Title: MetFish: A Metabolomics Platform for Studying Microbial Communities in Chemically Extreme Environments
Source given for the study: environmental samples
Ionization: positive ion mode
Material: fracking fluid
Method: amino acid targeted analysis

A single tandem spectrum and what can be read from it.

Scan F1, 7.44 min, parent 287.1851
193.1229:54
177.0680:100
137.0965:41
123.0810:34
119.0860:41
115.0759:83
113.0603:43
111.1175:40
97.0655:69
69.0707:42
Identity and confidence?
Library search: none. No formula scored well. Low-mass fragments fit 137.0965 C9H13O+, 123.0810 C8H11O+, 119.0860 C9H11+, 115.0759 C6H11O2+, 113.0603 C6H9O2+, 111.1175 C8H15+, 97.0655 C6H9O+, 69.0707 C5H9+.
